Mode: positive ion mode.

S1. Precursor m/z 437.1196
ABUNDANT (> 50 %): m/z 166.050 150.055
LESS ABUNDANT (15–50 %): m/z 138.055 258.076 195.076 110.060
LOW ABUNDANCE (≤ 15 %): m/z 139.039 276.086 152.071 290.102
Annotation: Ion formula probably C19H21N2O10+. Estimated probability 0.56. Retention 55 s.
Peak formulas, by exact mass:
- m/z 290.102 C15H16NO5+
- m/z 276.086 C14H14NO5+
- m/z 258.076 C14H12NO4+
- m/z 195.076 C9H11N2O3+
- m/z 166.050 C8H8NO3+
- m/z 152.071 C8H10NO2+
- m/z 150.055 C8H8NO2+
- m/z 139.039 C7H7O3+
- m/z 138.055 C7H8NO2+
- m/z 110.060 C6H8NO+

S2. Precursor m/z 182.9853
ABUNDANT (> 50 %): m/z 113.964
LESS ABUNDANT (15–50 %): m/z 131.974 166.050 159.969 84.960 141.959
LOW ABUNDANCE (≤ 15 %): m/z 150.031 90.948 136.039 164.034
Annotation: Likely inorganic or metal-containing ion. Estimated probability 0.80. Retention 55 s.

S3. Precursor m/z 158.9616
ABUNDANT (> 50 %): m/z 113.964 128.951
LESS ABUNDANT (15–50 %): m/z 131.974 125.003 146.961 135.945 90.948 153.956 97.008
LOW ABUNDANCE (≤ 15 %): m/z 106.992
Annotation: Likely inorganic or metal-containing ion. Estimated probability 0.80. Retention 56 s.

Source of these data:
Organism or sample type: Zea mays
Instrument: Q-Exactive
Study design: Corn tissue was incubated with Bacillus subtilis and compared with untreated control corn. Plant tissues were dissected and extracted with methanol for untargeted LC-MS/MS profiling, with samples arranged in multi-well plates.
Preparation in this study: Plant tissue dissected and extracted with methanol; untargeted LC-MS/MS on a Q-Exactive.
Material: corn plant tissue
Extract: methanol
Treatment: untreated control
Dataset: Corn-Bacillus Interaction V
Accession: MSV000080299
